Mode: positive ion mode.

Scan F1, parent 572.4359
strong (>30%): 133.0858 89.0601 [C4H9O2+]
medium (5-30%): 555.4095 [C28H59O10+] 415.2529 [C18H39O10+] 229.2158 [C14H29O2+] 221.1379 [C10H21O5+] 184.0731 177.1119 87.0444 [C4H7O2+] 85.1016 [C6H13+] 73.0653 [C4H9O+] 71.0860 [C5H11+] 57.0705 [C4H9+]
weak (<5%): 273.2416 [C16H33O3+]
Call: [M+NH4]+ of C28H58O10; a weak lead is CCCCCCCCCCOCCOCCOCCOCCOCCOCCOCCOCCOCCO or something close to it. Class: Organooxygen compounds. RT 170 s.
Possible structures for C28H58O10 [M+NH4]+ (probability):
  0.53 CCCCCCCCCCOCCOCCOCCOCCOCCOCCOCCOCCOCCO
  0.04 CC(C)CCCCCCCOCCOCCOCCOCCOCCOCCOCCOCCOCCO
  0.43 not listed

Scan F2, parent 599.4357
strong (>30%): 133.0858 89.0600 [C4H9O2+]
medium (5-30%): 177.1118 87.0444 [C4H7O2+] 85.1016 [C6H13+] 73.0653 [C4H9O+] 71.0860 [C5H11+] 57.0705 [C4H9+]
weak (<5%): 229.2155 221.1379 141.1634 131.0703 117.0910 [C6H13O2+] 83.0860
Call: [M+H]+ of C30H62O11; a weak lead is CCCCCCCCCCOCCOCCOCCOCCOCCOCCOCCOCCOCCOCCO or something close to it. Class: Organooxygen compounds. RT 170 s.
Possible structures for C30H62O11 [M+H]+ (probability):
  0.61 CCCCCCCCCCOCCOCCOCCOCCOCCOCCOCCOCCOCCOCCO
  0.03 CCCCCCC(CCC)OCCOCCOCCOCCOCCOCCOCCOCCOCCOCCO
  0.36 not listed

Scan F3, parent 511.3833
strong (>30%): 133.0858 89.0601 [C4H9O2+]
medium (5-30%): 177.1119 87.0444 [C4H7O2+] 85.1016 [C6H13+] 73.0653 [C4H9O+] 71.0860 [C5H11+] 57.0706 [C4H9+]
weak (<5%): 371.2260 327.2007 229.2154 117.0912 83.0859
Call: [M+H]+ of C26H54O9; a weak lead is CCCCCCCCCCOCCOCCOCCOCCOCCOCCOCCOCCO or something close to it. Class: Organooxygen compounds. RT 171 s.
Possible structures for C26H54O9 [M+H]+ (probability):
  0.62 CCCCCCCCCCOCCOCCOCCOCCOCCOCCOCCOCCO
  0.38 not listed

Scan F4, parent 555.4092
strong (>30%): 133.0859 89.0601 [C4H9O2+]
medium (5-30%): 177.1119 87.0444 [C4H7O2+] 85.1016 [C6H13+] 73.0653 [C4H9O+] 71.0861 [C5H11+] 57.0706 [C4H9+]
weak (<5%): 414.2695 229.2159 117.0910 [C6H13O2+] 83.0859 67.0549 55.0550
Call: [M+H]+ of C28H58O10; a weak lead is CCCCCCCCCCOCCOCCOCCOCCOCCOCCOCCOCCOCCO or something close to it. Class: Organooxygen compounds. RT 171 s.
Possible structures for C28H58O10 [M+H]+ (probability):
  0.52 CCCCCCCCCCOCCOCCOCCOCCOCCOCCOCCOCCOCCO
  0.06 CC(C)CCCCCCCOCCOCCOCCOCCOCCOCCOCCOCCOCCO
  0.42 not listed

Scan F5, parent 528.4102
strong (>30%): 133.0858 89.0601 [C4H9O2+]
medium (5-30%): 511.3834 [C26H55O9+] 387.2863 371.2265 [C16H35O9+] 327.2008 [C14H31O8+] 229.2157 [C14H29O2+] 177.1119 85.1016 [C6H13+] 71.0860 [C5H11+] 57.0705 [C4H9+]
weak (<5%): 221.1379 [C10H21O5+] 87.0443 [C4H7O2+] 73.0653 [C4H9O+]
Call: Likely CCCCCCCCCCOCCOCCOCCOCCOCCOCCOCCOCCO or a close isomer (C26H54O9, [M+NH4]+). Class: Organooxygen compounds. RT 171 s.
Possible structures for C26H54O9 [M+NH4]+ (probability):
  0.70 CCCCCCCCCCOCCOCCOCCOCCOCCOCCOCCOCCO
  0.30 not listed

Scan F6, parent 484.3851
strong (>30%): 327.2004 [C14H31O8+] 133.0858 89.0600 [C4H9O2+]
medium (5-30%): 467.3569 [C24H51O8+] 283.1743 [C12H27O7+] 229.2158 [C14H29O2+] 177.1119 85.1015 [C6H13+] 71.0860 [C5H11+] 57.0705 [C4H9+]
weak (<5%): 273.2417 221.1379 87.0444 [C4H7O2+] 73.0653 [C4H9O+]
Call: [M+NH4]+ of C24H50O8; a weak lead is CCCCCCCCCCOCCOCCOCCOCCOCCOCCOCCO or something close to it. RT 171 s.
Possible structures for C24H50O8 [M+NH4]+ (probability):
  0.68 CCCCCCCCCCOCCOCCOCCOCCOCCOCCOCCO
  0.32 not listed

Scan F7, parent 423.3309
strong (>30%): 133.0859 89.0600 [C4H9O2+]
medium (5-30%): 283.1744 [C12H27O7+] 239.1482 [C10H23O6+] 177.1119 85.1016 [C6H13+] 71.0861 [C5H11+] 57.0705 [C4H9+]
weak (<5%): 229.2158 87.0444 83.0859 73.0653 [C4H9O+] 69.0704 55.0549
Call: [M+H]+ of C22H46O7; a weak lead is CCCCCCCCCCOCCOCCOCCOCCOCCOCCO or something close to it. Class: Organooxygen compounds. RT 172 s.
Possible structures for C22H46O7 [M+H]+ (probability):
  0.60 CCCCCCCCCCOCCOCCOCCOCCOCCOCCO
  0.40 not listed

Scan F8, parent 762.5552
strong (>30%): 133.0858 89.0600 [C4H9O2+]
medium (5-30%): 591.3581 [C26H55O14+] 221.1378 [C10H21O5+] 177.1119 87.0444 [C4H7O2+] 71.0861 [C5H11+] 57.0706 [C4H9+]
weak (<5%): 184.0731 175.0962 131.0702 [C6H11O3+] 117.0911 85.1016 73.0653
Call: Best ion formula, uncertain: C37H80NO14+. RT 172 s.
Possible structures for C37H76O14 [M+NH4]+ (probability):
  0.49 CCCCCCCCCCCOCCOCCOCCOCCOCCOCCOCCOCCOCCOCCOCCOCCOCCO
  0.51 not listed

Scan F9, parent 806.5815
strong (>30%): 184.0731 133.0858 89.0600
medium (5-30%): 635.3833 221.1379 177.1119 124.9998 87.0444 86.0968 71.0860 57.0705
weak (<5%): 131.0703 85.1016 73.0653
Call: Fragments with one fitting formula: 89.0600 C4H9O2+, 87.0444 C4H7O2+, 86.0968 C5H12N+, 71.0860 C5H11+, 57.0705 C4H9+. Often a marker: 89.0600 (polyethylene glycol unit); isomers are possible. RT 173 s.

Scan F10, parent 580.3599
strong (>30%): 184.0731 [C5H15NO4P+] 86.0968 [C5H12N+]
medium (5-30%): 580.3596 [precursor] 124.9998 [C2H6O4P+] 60.0814 [C3H10N+]
weak (<5%): 104.1072 98.9844 71.0735
Call: C28H55NO9P+; most likely C28H54NO9P as [M+H]+. No structure assigned. RT 173 s.

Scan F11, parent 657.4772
strong (>30%): 133.0859 89.0601 [C4H9O2+]
medium (5-30%): 177.1120 87.0444 [C4H7O2+] 85.1016 [C6H13+] 71.0861 [C5H11+] 57.0706 [C4H9+]
weak (<5%): 221.1379 131.0702 117.0911 73.0653 [C4H9O+]
Call: [M+H]+ of C33H68O12; a weak lead is CCCCCCCCCCCOCCOCCOCCOCCOCCOCCOCCOCCOCCOCCOCCO or something close to it. RT 174 s.
Possible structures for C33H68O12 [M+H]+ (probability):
  0.64 CCCCCCCCCCCOCCOCCOCCOCCOCCOCCOCCOCCOCCOCCOCCO
  0.36 not listed

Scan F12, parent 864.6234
strong (>30%): 133.0858 89.0600 [C4H9O2+]
medium (5-30%): 679.4089 221.1378 [C10H21O5+] 177.1118 131.0702 [C6H11O3+] 87.0444 [C4H7O2+]
weak (<5%): 864.6229 [precursor] 309.1899 283.1742 175.0962 [C8H15O4+] 130.0862 117.0910 73.0653
Call: [M+NH4]+ of C42H86O16; a weak lead is CCCCCCCCCCCCOCCOCCOCCOCCOCCOCCOCCOCCOCCOCCOCCOCCOCCOCCOCCO or something close to it. RT 175 s.
Possible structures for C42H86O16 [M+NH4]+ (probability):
  0.52 CCCCCCCCCCCCOCCOCCOCCOCCOCCOCCOCCOCCOCCOCCOCCOCCOCCOCCOCCO
  0.48 not listed

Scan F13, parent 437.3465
strong (>30%): 133.0859 89.0601 [C4H9O2+]
medium (5-30%): 283.1746 [C12H27O7+] 239.1488 [C10H23O6+] 177.1118 85.1016 [C6H13+] 71.0860 [C5H11+] 57.0706 [C4H9+]
weak (<5%): 195.1225 130.0862 87.0444 73.0654
Call: [M+H]+ of C23H48O7; a weak lead is CCCCCCCCCCCOCCOCCOCCOCCOCCOCCO or something close to it. Class: Organooxygen compounds. RT 175 s.
Possible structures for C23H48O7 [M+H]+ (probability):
  0.60 CCCCCCCCCCCOCCOCCOCCOCCOCCOCCO
  0.40 not listed

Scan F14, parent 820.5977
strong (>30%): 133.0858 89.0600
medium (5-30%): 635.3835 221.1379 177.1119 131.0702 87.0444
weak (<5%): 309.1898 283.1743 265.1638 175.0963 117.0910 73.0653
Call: Fragments with one fitting formula: 89.0600 C4H9O2+, 87.0444 C4H7O2+. Often a marker: 89.0600 (polyethylene glycol unit); isomers are possible. RT 175 s.

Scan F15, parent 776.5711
strong (>30%): 133.0858 89.0600 [C4H9O2+]
medium (5-30%): 591.3580 [C26H55O14+] 221.1379 [C10H21O5+] 177.1119 87.0444 [C4H7O2+]
weak (<5%): 283.1744 175.0963 131.0702 [C6H11O3+] 73.0653
Call: Best ion formula, uncertain: C38H82NO14+. Class: Organooxygen compounds. RT 175 s.
Possible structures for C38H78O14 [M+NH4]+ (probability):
  0.42 CCCCCCCCCCCCOCCOCCOCCOCCOCCOCCOCCOCCOCCOCCOCCOCCOCCO
  0.58 not listed

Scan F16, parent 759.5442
strong (>30%): 133.0859 89.0601 [C4H9O2+]
medium (5-30%): 177.1119 87.0445 [C4H7O2+]
weak (<5%): 221.1379 175.0962 131.0703 [C6H11O3+] 73.0653
Call: Best ion formula, uncertain: C38H79O14+. Class: Organooxygen compounds. RT 176 s.

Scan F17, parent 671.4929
strong (>30%): 133.0859 89.0601 [C4H9O2+]
medium (5-30%): 177.1119 87.0445 [C4H7O2+]
weak (<5%): 503.3054 221.1380 131.0702
Call: Best ion formula, uncertain: C34H71O12+. Class: Organooxygen compounds. RT 176 s.

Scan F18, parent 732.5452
strong (>30%): 133.0858 89.0600 [C4H9O2+]
medium (5-30%): 547.3322 [C24H51O13+] 221.1379 [C10H21O5+] 177.1119 87.0444 [C4H7O2+]
weak (<5%): 309.1903 283.1745 175.0962 131.0702 73.0653
Call: [M+NH4]+ of C36H74O13; a weak lead is CCCCCCCCCCCCOCCOCCOCCOCCOCCOCCOCCOCCOCCOCCOCCOCCO or something close to it. Class: Organooxygen compounds. RT 176 s.
Possible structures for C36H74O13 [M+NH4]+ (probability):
  0.58 CCCCCCCCCCCCOCCOCCOCCOCCOCCOCCOCCOCCOCCOCCOCCOCCO
  0.03 CCCCCCCCCCCCC(O)COCCOCCOCCOCCOCCOCCOCCOCCOCCOCCOCCO
  0.39 not listed

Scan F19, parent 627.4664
strong (>30%): 133.0858 89.0600 [C4H9O2+]
medium (5-30%): 177.1119 87.0444 [C4H7O2+]
weak (<5%): 459.2792 [C20H43O11+] 221.1378 131.0703
Call: [M+H]+ of C32H66O11; a weak lead is CCCCCCCCCCCCOCCOCCOCCOCCOCCOCCOCCOCCOCCOCCO or something close to it. RT 176 s.
Possible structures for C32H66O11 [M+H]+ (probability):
  0.54 CCCCCCCCCCCCOCCOCCOCCOCCOCCOCCOCCOCCOCCOCCO
  0.46 not listed

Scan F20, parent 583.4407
strong (>30%): 133.0858 89.0601 [C4H9O2+]
medium (5-30%): 415.2531 [C18H39O10+] 177.1119 87.0444 [C4H7O2+]
weak (<5%): 221.1381
Call: [M+H]+ of C30H62O10; a weak lead is Polidocanol, CCCCCCCCCCCCOCCOCCOCCOCCOCCOCCOCCOCCOCCO or something close to it. Class: Organooxygen compounds. RT 177 s.
Possible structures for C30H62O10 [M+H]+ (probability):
  0.62 Polidocanol, CCCCCCCCCCCCOCCOCCOCCOCCOCCOCCOCCOCCOCCO
  0.38 not listed

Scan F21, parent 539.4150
strong (>30%): 133.0859 89.0601 [C4H9O2+]
medium (5-30%): 371.2269 [C16H35O9+] 177.1120
weak (<5%): 327.2005 221.1379 87.0445 [C4H7O2+]
Call: [M+H]+ of C28H58O9; a weak lead is Octaethylene glycol monododecyl ether, CCCCCCCCCCCCOCCOCCOCCOCCOCCOCCOCCOCCO or something close to it. Class: Organooxygen compounds. RT 177 s.
Possible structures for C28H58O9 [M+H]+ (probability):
  0.46 Octaethylene glycol monododecyl ether, CCCCCCCCCCCCOCCOCCOCCOCCOCCOCCOCCOCCO
  0.54 not listed

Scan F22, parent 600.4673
strong (>30%): 415.2529 [C18H39O10+] 133.0858 89.0601 [C4H9O2+]
medium (5-30%): 221.1380 [C10H21O5+] 177.1119 87.0444 [C4H7O2+]
weak (<5%): 600.4673 [precursor] 371.2264 327.2007 283.1742 131.0703 57.0706
Call: Likely Polidocanol, CCCCCCCCCCCCOCCOCCOCCOCCOCCOCCOCCOCCOCCO or a close isomer (C30H62O10, [M+NH4]+). Class: Organooxygen compounds. RT 177 s.
Possible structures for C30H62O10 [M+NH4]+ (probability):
  0.72 Polidocanol, CCCCCCCCCCCCOCCOCCOCCOCCOCCOCCOCCOCCOCCO
  0.28 not listed

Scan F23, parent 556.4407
strong (>30%): 371.2267 [C16H35O9+] 133.0859 89.0601 [C4H9O2+]
medium (5-30%): 177.1119
weak (<5%): 327.2005 283.1742 221.1381 [C10H21O5+] 87.0444 [C4H7O2+] 57.0706
Call: Likely Octaethylene glycol monododecyl ether, CCCCCCCCCCCCOCCOCCOCCOCCOCCOCCOCCOCCO or a close isomer (C28H58O9, [M+NH4]+). Class: Organooxygen compounds. RT 178 s.
Possible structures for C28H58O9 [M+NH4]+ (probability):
  0.74 Octaethylene glycol monododecyl ether, CCCCCCCCCCCCOCCOCCOCCOCCOCCOCCOCCOCCO
  0.26 not listed

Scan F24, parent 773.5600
strong (>30%): 133.0859 89.0601 [C4H9O2+]
medium (5-30%): 177.1120 87.0445 [C4H7O2+]
weak (<5%): 221.1381 175.0964 131.0703 [C6H11O3+] 73.0654
Call: Best ion formula, uncertain: C39H81O14+. This ion alone may not settle the call. RT 179 s.

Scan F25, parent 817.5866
strong (>30%): 133.0859 89.0601 [C4H9O2+]
medium (5-30%): 177.1119 87.0445 [C4H7O2+]
weak (<5%): 221.1381 175.0963 131.0703 [C6H11O3+] 73.0653
Call: [M+H]+ of C41H84O15; a weak lead is CCCCCCCCCCCCCOCCOCCOCCOCCOCCOCCOCCOCCOCCOCCOCCOCCOCCOCCO or something close to it. RT 179 s.
Possible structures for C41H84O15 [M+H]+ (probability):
  0.54 CCCCCCCCCCCCCOCCOCCOCCOCCOCCOCCOCCOCCOCCOCCOCCOCCOCCOCCO
  0.46 not listed

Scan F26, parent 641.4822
strong (>30%): 133.0859 89.0601 [C4H9O2+]
medium (5-30%): 177.1119 87.0444 [C4H7O2+]
weak (<5%): 459.2789 221.1379 131.0702 73.0653
Call: C33H69O11+; most likely C33H68O11 as [M+H]+. No structure assigned. RT 180 s.
Possible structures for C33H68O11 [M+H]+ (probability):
  0.16 C13-Alcohol-10-ethoxylate, CCCCCCCCCCCCCOCCOCCOCCOCCOCCOCCOCCOCCOCCOCCO
  0.84 not listed

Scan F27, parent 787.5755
strong (>30%): 133.0859 89.0601 [C4H9O2+]
medium (5-30%): 184.0731 177.1119 87.0444 [C4H7O2+]
weak (<5%): 221.1380 175.0963 131.0703 [C6H11O3+] 130.0862 86.0968 73.0653
Call: [M+H]+ of C40H82O14; a weak lead is CCCCCCCCCCCCCCOCCOCCOCCOCCOCCOCCOCCOCCOCCOCCOCCOCCOCCO or something close to it. This scan alone may not settle the call. RT 183 s.
Possible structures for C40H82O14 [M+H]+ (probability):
  0.33 CCCCCCCCCCCCCCOCCOCCOCCOCCOCCOCCOCCOCCOCCOCCOCCOCCOCCO
  0.67 not listed

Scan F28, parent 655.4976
strong (>30%): 133.0858 89.0601 [C4H9O2+]
medium (5-30%): 177.1119 87.0445 [C4H7O2+]
weak (<5%): 459.2793 [C20H43O11+] 221.1380 131.0703
Call: [M+H]+ of C34H70O11; a weak lead is CCCCCCCCCCCCCCOCCOCCOCCOCCOCCOCCOCCOCCOCCOCCO or something close to it. RT 184 s.
Possible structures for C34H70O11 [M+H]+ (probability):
  0.55 CCCCCCCCCCCCCCOCCOCCOCCOCCOCCOCCOCCOCCOCCOCCO
  0.45 not listed

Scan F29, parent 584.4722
strong (>30%): 371.2267 [C16H35O9+] 133.0859 89.0601 [C4H9O2+]
medium (5-30%): 283.1743 [C12H27O7+] 177.1119 87.0444 [C4H7O2+]
weak (<5%): 327.2009 221.1379 [C10H21O5+] 57.0706
Call: [M+NH4]+ of C30H62O9; a weak lead is CCCCCCCCCCCCCCOCCOCCOCCOCCOCCOCCOCCOCCO or something close to it. Class: Organooxygen compounds. RT 185 s.
Possible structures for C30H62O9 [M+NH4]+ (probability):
  0.60 CCCCCCCCCCCCCCOCCOCCOCCOCCOCCOCCOCCOCCO
  0.40 not listed

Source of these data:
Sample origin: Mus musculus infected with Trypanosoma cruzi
Instrument: q-exactive plus
This injection: health: chronic Chagas disease; treatment: Trypanosoma cruzi infection; material: left ventricle, outer wall
Study: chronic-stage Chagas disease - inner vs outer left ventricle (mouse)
